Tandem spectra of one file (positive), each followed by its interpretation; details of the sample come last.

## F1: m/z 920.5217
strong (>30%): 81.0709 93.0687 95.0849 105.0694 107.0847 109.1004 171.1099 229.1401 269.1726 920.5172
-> Small ions: 109.1004 C8H13+, 107.0847 C8H11+, 105.0694 C8H9+, 95.0849 C7H11+, 93.0687 C7H9+. RT 275 s.

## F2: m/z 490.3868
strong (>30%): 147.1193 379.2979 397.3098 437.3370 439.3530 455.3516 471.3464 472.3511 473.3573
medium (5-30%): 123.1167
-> Ion formula probably C30H52NO4+. RT 275 s.

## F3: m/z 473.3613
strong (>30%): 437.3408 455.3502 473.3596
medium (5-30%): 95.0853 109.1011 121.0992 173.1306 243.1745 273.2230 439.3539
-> The ion is C30H49O4+. RT 275 s.

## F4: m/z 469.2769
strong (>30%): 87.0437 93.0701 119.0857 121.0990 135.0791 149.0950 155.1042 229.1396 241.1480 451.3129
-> Small ions: 93.0701 C7H9+, 87.0437 C4H7O2+. RT 276 s.

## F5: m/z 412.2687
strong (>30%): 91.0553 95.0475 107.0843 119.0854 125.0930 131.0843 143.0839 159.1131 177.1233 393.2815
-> The ion is C22H38NO6+. RT 276 s.

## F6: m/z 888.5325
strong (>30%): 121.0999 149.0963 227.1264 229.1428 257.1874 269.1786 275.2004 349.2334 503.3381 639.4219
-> Unknown. RT 277 s.

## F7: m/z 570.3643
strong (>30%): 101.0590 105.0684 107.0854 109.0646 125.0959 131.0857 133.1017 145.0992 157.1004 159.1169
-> Small ions: 157.1004 C12H13+, 125.0959 C8H13O+, 109.0646 C7H9O+, 107.0854 C8H11+. RT 277 s.

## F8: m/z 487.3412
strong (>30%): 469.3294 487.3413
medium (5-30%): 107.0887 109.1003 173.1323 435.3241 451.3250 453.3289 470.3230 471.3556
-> The ion is C30H47O5+. RT 278 s.

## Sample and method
Species: Euphorbia amygdaloides
Mass spectrometer: Maxis II q-TOF
Study design: Untargeted LC-MS/MS profiling of various Euphorbia species and plant parts (stems, trunks, pools) with QC and solvent blank runs. The design compares species, with no intervention.
Preparation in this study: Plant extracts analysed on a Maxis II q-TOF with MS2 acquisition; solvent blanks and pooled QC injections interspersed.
Data set: Various plant parts
